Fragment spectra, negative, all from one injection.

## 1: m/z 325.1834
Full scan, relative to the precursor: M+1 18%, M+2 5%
strong (>30%): 183.0113 [C8H7O3S-] 325.1831 [C18H29O3S- precursor]
medium (5-30%): 184.0185 [C8H8O3S-•] 197.0240
weak (<5%): 169.9967 185.0018 196.9719 198.0283 216.9526 220.9870 226.0657 240.9863 261.2155 267.9850
Assignment: Likely formula C18H30O3S ([M-H]-, ion C18H29O3S-). Likely class: Benzene and substituted derivatives. This scan alone may not settle the call. RT 602 s. CE 24.
Chance of each structure for C18H30O3S [M-H]-: Dodecylbenzenesulfonic acid, CCCCCCCCCCCCc1ccc(S(=O)(=O)O)cc1: 0.27; 4-dodecan-3-ylbenzenesulfonic acid, CCCCCCCCCC(CC)c1ccc(S(=O)(=O)O)cc1: 0.10; 2-dodecylbenzenesulfonic acid, CCCCCCCCCCCCc1ccccc1S(=O)(=O)O: 0.06; not listed: 0.57

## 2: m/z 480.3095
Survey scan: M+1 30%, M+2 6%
strong (>30%): 255.2311 [C16H31O2-]
medium (5-30%): 168.0426 [C4H11NO4P-] 224.0650 256.2369
weak (<5%): 141.1272 152.9924 257.2362 272.9905 356.9779 359.0148 462.9283 465.3943
Assignment: Likely formula C23H48NO7P ([M-H]-, ion C23H47NO7P-). Likely class: Glycerophospholipids. This scan alone may not settle the call. RT 603 s. CE 36.
Chance of each structure for C23H48NO7P [M-H]-: CCCCCCCCCCCCCCCC(=O)OCC(O)COP(=O)(O)OCCN(C)C: 0.18; CCCCCCCCCCCCCCCC(=O)OC(COCC)COP(=O)(O)OCCN: 0.04; not listed: 0.78

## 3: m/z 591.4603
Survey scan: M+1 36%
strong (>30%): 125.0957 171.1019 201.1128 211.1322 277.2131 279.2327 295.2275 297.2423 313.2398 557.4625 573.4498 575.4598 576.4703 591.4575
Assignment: The ion at 295.2275 would be the monomer if this is a proton-bound dimer. Mass differences fit H2O to 573.4498. RT 607 s. CE 45.

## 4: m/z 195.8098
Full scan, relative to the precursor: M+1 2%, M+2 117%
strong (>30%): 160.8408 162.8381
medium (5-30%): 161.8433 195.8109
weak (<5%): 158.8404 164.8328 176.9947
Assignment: Reads as inorganic or metal-containing ion. RT 611 s. CE 13.2.

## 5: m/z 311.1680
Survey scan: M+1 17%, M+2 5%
strong (>30%): 183.0111 [C8H7O3S-] 311.1674 [C17H27O3S- precursor]
medium (5-30%): 119.0490 [C8H7O-] 184.0171 197.0240
weak (<5%): 126.9997 149.0939 163.0157 178.9913 185.0102 186.0153 228.9894 272.9933 292.9894
Assignment: Likely formula C17H28O3S ([M-H]-, ion C17H27O3S-). Likely class: Benzene and substituted derivatives. This scan alone may not settle the call. RT 611 s. CE 22.
Chance of each structure for C17H28O3S [M-H]-: 4-undecan-3-ylbenzenesulfonic acid, CCCCCCCCC(CC)c1ccc(S(=O)(=O)O)cc1: 0.05; 4-undecan-6-ylbenzenesulfonic acid, CCCCCC(CCCCC)c1ccc(S(=O)(=O)O)cc1: 0.04; C11-LAS, CCCCCCC(CCCC)c1ccc(S(=O)(=O)O)cc1: 0.03; 4-undecan-4-ylbenzenesulfonic acid, CCCCCCCC(CCC)c1ccc(S(=O)(=O)O)cc1 (in silico): 0.03; not listed: 0.85

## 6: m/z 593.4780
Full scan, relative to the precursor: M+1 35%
strong (>30%): 171.1016 [C9H15O3-] 277.2167 279.2292 [C18H31O2-] 295.2267 [C18H31O3-] 297.2393 [C18H33O3-] 315.2529 [C18H35O4-] 575.4673 576.4702
medium (5-30%): 141.1265 [C9H17O-] 281.2476 [C18H33O2-] 415.3221 557.4562 [C36H61O4- loss of 2 H2O] 578.4799 593.4738 [C36H65O6- precursor]
Assignment: Likely formula C36H66O6 ([M-H]-, ion C36H65O6-). Likely class: Fatty Acyls. RT 613 s. CE 45.

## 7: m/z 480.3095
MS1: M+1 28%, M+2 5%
strong (>30%): 255.2303 [C16H31O2-]
medium (5-30%): 168.0409 [C4H11NO4P-] 224.0695 256.2352
weak (<5%): 111.0110 122.9746 134.9846 152.9612 170.8887 221.0223 242.0805 257.1964 296.9950 297.2366
Assignment: Likely formula C23H48NO7P ([M-H]-, ion C23H47NO7P-). Likely class: Glycerophospholipids. RT 614 s. CE 36.
Chance of each structure for C23H48NO7P [M-H]-: CCCCCCCCCCCCCCCC(=O)OCC(O)COP(=O)(O)OCCN(C)C: 0.30; not listed: 0.70

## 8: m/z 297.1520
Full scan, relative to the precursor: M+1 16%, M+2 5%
strong (>30%): 183.0109 [C8H7O3S-] 297.1520 [C16H25O3S- precursor]
medium (5-30%): 119.0486 [C8H7O-] 184.0149 229.0042 240.9857 278.9868
weak (<5%): 123.0092 194.9826 197.0255 [C9H9O3S-] 198.0240 202.9884 209.0010 239.0239
Assignment: Likely formula C16H26O3S ([M-H]-, ion C16H25O3S-). Likely class: Benzene and substituted derivatives. RT 615 s. CE 21.
Chance of each structure for C16H26O3S [M-H]-: 4-decylbenzenesulfonic acid, CCCCCCCCCCc1ccc(S(=O)(=O)O)cc1: 0.15; not listed: 0.85

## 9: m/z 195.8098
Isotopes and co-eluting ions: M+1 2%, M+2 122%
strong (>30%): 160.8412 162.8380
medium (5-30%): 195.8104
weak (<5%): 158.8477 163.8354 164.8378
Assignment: Reads as inorganic or metal-containing ion. RT 618 s. CE 13.2.

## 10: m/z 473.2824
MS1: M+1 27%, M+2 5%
strong (>30%): 473.2818 [C28H42O4P- precursor]
medium (5-30%): 205.1580 [C14H21O-]
weak (<5%): 110.0245 149.0262 149.1291 169.0139 206.1571 267.1069 279.2330 288.9860 384.9779 403.3597 457.2461 [C27H38O4P- loss of CH4] 458.2567 [C27H39O4P-•]
Assignment: Ion formula probably C28H42O4P-. This scan alone may not settle the call. RT 618 s. CE 35.4.
Chance of each structure for C28H43O4P [M-H]-: bis(2,4-ditert-butylphenyl) hydrogen phosphate, CC(C)(C)c1ccc(OP(=O)(O)Oc2ccc(C(C)(C)C)cc2C(C)(C)C)c(C(C)(C)C)c1: 0.27; bis(3,5-ditert-butyl-4-hydroxyphenyl)phosphinic acid, CC(C)(C)c1cc(P(=O)(O)c2cc(C(C)(C)C)c(O)c(C(C)(C)C)c2)cc(C(C)(C)C)c1O: 0.07; bis(3,5-ditert-butylphenyl) hydrogen phosphate, CC(C)(C)c1cc(OP(=O)(O)Oc2cc(C(C)(C)C)cc(C(C)(C)C)c2)cc(C(C)(C)C)c1: 0.03; not listed: 0.63

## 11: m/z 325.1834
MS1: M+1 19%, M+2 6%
strong (>30%): 183.0110 [C8H7O3S-] 325.1832 [C18H29O3S- precursor]
medium (5-30%): 184.0144
weak (<5%): 119.0485 [C8H7O-] 134.0724 149.0945 150.8597 170.0005 194.0139 223.0110 224.9805 240.9546 248.9593 288.9801
Assignment: Ion formula probably C18H29O3S-. This spectrum alone may not be enough to confirm it. RT 618 s. CE 24.
Chance of each structure for C18H30O3S [M-H]-: 4-dodecan-2-ylbenzenesulfonic acid, CCCCCCCCCCC(C)c1ccc(S(=O)(=O)O)cc1: 0.11; 4-dodecan-3-ylbenzenesulfonic acid, CCCCCCCCCC(CC)c1ccc(S(=O)(=O)O)cc1: 0.08; 4-dodecan-4-ylbenzenesulfonic acid, CCCCCCCCC(CCC)c1ccc(S(=O)(=O)O)cc1: 0.03; not listed: 0.78

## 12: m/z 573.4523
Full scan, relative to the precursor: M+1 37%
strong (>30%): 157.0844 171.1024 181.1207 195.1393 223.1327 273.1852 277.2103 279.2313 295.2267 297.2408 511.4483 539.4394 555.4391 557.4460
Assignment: Ion formula probably C36H61O5-. This scan alone may not settle the call. RT 619 s. CE 43.

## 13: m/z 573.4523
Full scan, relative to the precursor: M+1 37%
strong (>30%): 125.0961 [C8H13O-] 181.1219 [C11H17O2-] 277.2163 [C18H29O2-] 279.2307 [C18H31O2-] 295.2257 [C18H31O3-] 297.2425 [C18H33O3-] 557.4532 558.4623
medium (5-30%): 171.1025 183.1013 [C10H15O3-] 195.1373 [C12H19O2-] 293.2085 [C18H29O3-] 296.2254 573.4534 [C36H61O5- precursor]
Assignment: Ion formula probably C36H61O5-. This scan alone may not settle the call. RT 627 s. CE 43.

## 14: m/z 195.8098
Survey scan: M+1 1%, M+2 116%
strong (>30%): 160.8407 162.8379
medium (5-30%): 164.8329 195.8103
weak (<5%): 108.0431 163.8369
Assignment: Reads as inorganic or metal-containing ion. RT 627 s. CE 13.2.

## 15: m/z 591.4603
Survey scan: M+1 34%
strong (>30%): 251.2346 [C17H31O-] 277.2151 [C18H29O2-] 279.2329 295.2264 [C18H31O3-] 297.2426 [C18H33O3-] 313.2358 [C18H33O4-] 315.2529 [C18H35O4-] 463.4151 481.4251 [C30H57O4-]
medium (5-30%): 171.1028 201.1111 [C10H17O4-] 296.2285 298.2454 557.4579
Assignment: Ion formula probably C36H63O6-. Another ion of the same compound would help confirm this. RT 628 s. CE 45.

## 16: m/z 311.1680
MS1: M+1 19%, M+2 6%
strong (>30%): 183.0096 [C8H7O3S-] 311.1665 [C17H27O3S- precursor]
medium (5-30%): 184.0182 [C8H8O3S-•] 185.0038 239.0701
weak (<5%): 119.0471 178.9840 183.9853 197.0277 198.0268 206.9874 244.9718 253.0027 282.9977
Assignment: Likely formula C17H28O3S ([M-H]-, ion C17H27O3S-). Likely class: Benzene and substituted derivatives. This scan alone may not settle the call. RT 628 s. CE 22.
Chance of each structure for C17H28O3S [M-H]-: 4-undecan-3-ylbenzenesulfonic acid, CCCCCCCCC(CC)c1ccc(S(=O)(=O)O)cc1: 0.05; 4-undecan-6-ylbenzenesulfonic acid, CCCCCC(CCCCC)c1ccc(S(=O)(=O)O)cc1: 0.04; C11-LAS, CCCCCCC(CCCC)c1ccc(S(=O)(=O)O)cc1: 0.03; 4-undecan-4-ylbenzenesulfonic acid, CCCCCCCC(CCC)c1ccc(S(=O)(=O)O)cc1 (in silico): 0.03; not listed: 0.85

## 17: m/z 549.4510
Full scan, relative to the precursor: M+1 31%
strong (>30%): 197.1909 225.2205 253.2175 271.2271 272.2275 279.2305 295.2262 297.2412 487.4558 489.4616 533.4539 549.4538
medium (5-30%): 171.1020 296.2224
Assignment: Ion formula probably C33H62N2O2P-. This scan alone may not settle the call. RT 630 s. CE 41.

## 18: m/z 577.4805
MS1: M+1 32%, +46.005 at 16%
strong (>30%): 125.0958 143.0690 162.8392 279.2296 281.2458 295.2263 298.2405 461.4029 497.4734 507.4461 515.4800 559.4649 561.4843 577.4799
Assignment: Ion formula probably C36H65O5-. This scan alone may not settle the call. RT 630 s. CE 44.

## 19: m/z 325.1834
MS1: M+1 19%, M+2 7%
strong (>30%): 183.0103 [C8H7O3S-] 325.1812 [C18H29O3S- precursor]
medium (5-30%): 119.0487 [C8H7O-] 184.0139 197.0229
weak (<5%): 146.9887 170.0061 179.0105 184.9773 239.0641 241.0400 261.2155 268.9998 308.9969
Assignment: Likely formula C18H30O3S ([M-H]-, ion C18H29O3S-). Likely class: Benzene and substituted derivatives. RT 631 s. CE 24.
Chance of each structure for C18H30O3S [M-H]-: Dodecylbenzenesulfonic acid, CCCCCCCCCCCCc1ccc(S(=O)(=O)O)cc1: 0.30; 4-dodecan-3-ylbenzenesulfonic acid, CCCCCCCCCC(CC)c1ccc(S(=O)(=O)O)cc1: 0.04; not listed: 0.66

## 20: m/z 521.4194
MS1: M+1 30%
strong (>30%): 177.0910 [C11H13O2-] 225.2215 [C15H29O-] 267.1971 271.2257 [C16H31O3-]
medium (5-30%): 109.0281 [C6H5O2-] 113.0974 141.1286 197.1864 223.2055 [C15H27O-] 243.1972 249.1849 [C16H25O2-] 268.2025 269.2092 [C16H29O3-] 485.3975 [C32H53O3- loss of 2 H2O]
Assignment: Ion formula probably C32H57O5-. This scan alone may not settle the call. RT 631 s. CE 39.

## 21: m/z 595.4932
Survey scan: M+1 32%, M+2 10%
strong (>30%): 279.2317 [C18H31O2-] 297.2415 [C18H33O3-] 315.2518 [C18H35O4-] 577.4806 [C36H65O5- loss of H2O]
medium (5-30%): 155.1072 [C9H15O2-] 251.2354 [C17H31O-] 280.2334 281.2440 298.2431 313.2360 [C18H33O4-] 316.2562 551.4884 578.4769 595.4879 [C36H67O6- precursor]
Assignment: Ion formula C36H67O6-; adduct and structure open. Likely class: Fatty Acyls. This scan alone may not settle the call. RT 634 s. CE 45.

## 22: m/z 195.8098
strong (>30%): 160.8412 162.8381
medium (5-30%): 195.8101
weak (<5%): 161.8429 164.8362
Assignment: Reads as inorganic or metal-containing ion. RT 634 s. CE 13.2.

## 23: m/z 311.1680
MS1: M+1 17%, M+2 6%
strong (>30%): 183.0101 [C8H7O3S-] 311.1666 [C17H27O3S- precursor]
medium (5-30%): 119.0485 [C8H7O-] 184.0163 225.0607
weak (<5%): 149.0984 [C7H17OS-] 178.9905 195.0650 198.0340 224.9910 250.9924 254.9961 260.9933 290.9903
Assignment: Likely formula C17H28O3S ([M-H]-, ion C17H27O3S-). Likely class: Benzene and substituted derivatives. This scan alone may not settle the call. RT 635 s. CE 22.
Chance of each structure for C17H28O3S [M-H]-: 4-undecan-3-ylbenzenesulfonic acid, CCCCCCCCC(CC)c1ccc(S(=O)(=O)O)cc1: 0.05; 4-undecan-6-ylbenzenesulfonic acid, CCCCCC(CCCCC)c1ccc(S(=O)(=O)O)cc1: 0.04; C11-LAS, CCCCCCC(CCCC)c1ccc(S(=O)(=O)O)cc1: 0.03; 4-undecan-4-ylbenzenesulfonic acid, CCCCCCCC(CCC)c1ccc(S(=O)(=O)O)cc1 (in silico): 0.03; not listed: 0.85

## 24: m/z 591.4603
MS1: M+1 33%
strong (>30%): 162.8377 251.2341 [C15H32NaO-] 279.2311 [C18H31O2-] 295.2261 [C18H31O3-] 297.2429 [C18H33O3-] 313.2378 315.2516 [C18H35O4-] 481.4219
medium (5-30%): 171.0987 [C7H16NaO3-] 201.1128 [C10H17O4-] 298.2455 463.4142 [C30H55O3-] 575.4647 577.4821
Assignment: Ion formula probably C34H64NaO6-. Another ion of the same compound would help confirm this. RT 635 s. CE 45.

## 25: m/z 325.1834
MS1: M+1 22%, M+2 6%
strong (>30%): 183.0117 [C8H7O3S-] 184.0172 325.1823 [C18H29O3S- precursor]
medium (5-30%): 119.0490 [C8H7O-] 197.0245
weak (<5%): 112.9847 152.9841 158.0299 171.0072 185.0054 186.0060 208.0097 274.9890 276.9862
Assignment: Likely formula C18H30O3S ([M-H]-, ion C18H29O3S-). Likely class: Benzene and substituted derivatives. RT 642 s. CE 24.
Chance of each structure for C18H30O3S [M-H]-: Dodecylbenzenesulfonic acid, CCCCCCCCCCCCc1ccc(S(=O)(=O)O)cc1: 0.25; 4-dodecan-3-ylbenzenesulfonic acid, CCCCCCCCCC(CC)c1ccc(S(=O)(=O)O)cc1: 0.06; 2-dodecylbenzenesulfonic acid, CCCCCCCCCCCCc1ccccc1S(=O)(=O)O: 0.03; not listed: 0.66

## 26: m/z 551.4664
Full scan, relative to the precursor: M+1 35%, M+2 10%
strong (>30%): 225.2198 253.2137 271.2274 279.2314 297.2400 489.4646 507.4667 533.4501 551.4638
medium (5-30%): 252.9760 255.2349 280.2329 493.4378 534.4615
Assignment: Ion formula probably C34H63O5-. This scan alone may not settle the call. Some main peaks are unassigned, so the spectrum may be mixed. RT 642 s. CE 42.

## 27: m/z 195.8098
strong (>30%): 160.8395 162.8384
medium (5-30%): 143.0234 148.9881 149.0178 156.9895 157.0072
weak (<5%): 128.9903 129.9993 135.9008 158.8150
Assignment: Reads as inorganic or metal-containing ion. RT 648 s. CE 13.2.

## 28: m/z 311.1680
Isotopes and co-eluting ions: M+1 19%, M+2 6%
strong (>30%): 183.0104 [C8H7O3S-] 311.1667 [C17H27O3S- precursor]
medium (5-30%): 119.0464 149.0951 [C10H13O-] 184.0148 252.9824 258.9867 263.0138 294.9839
weak (<5%): 170.9649 183.2381 185.0243 234.9916 242.9858
Assignment: Likely formula C17H28O3S ([M-H]-, ion C17H27O3S-). Likely class: Benzene and substituted derivatives. This scan alone may not settle the call. RT 648 s. CE 22.
Chance of each structure for C17H28O3S [M-H]-: 4-undecan-3-ylbenzenesulfonic acid, CCCCCCCCC(CC)c1ccc(S(=O)(=O)O)cc1: 0.05; 4-undecan-6-ylbenzenesulfonic acid, CCCCCC(CCCCC)c1ccc(S(=O)(=O)O)cc1: 0.04; C11-LAS, CCCCCCC(CCCC)c1ccc(S(=O)(=O)O)cc1: 0.03; 4-undecan-4-ylbenzenesulfonic acid, CCCCCCCC(CCC)c1ccc(S(=O)(=O)O)cc1 (in silico): 0.03; not listed: 0.85

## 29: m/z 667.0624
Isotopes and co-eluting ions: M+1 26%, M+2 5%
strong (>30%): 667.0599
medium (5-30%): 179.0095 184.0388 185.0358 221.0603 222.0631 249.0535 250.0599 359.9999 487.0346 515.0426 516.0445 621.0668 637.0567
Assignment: Formula candidates: C21H25N4O17P2- (score 0.17, explains 96%). RT 658 s. CE 50.9.

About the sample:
Source: Homo sapiens
Instrument: Agilent 6550 QTOF
Clinical group: unexplained infertility
Method: RPLC negative mode
Material: follicular fluid
Sample: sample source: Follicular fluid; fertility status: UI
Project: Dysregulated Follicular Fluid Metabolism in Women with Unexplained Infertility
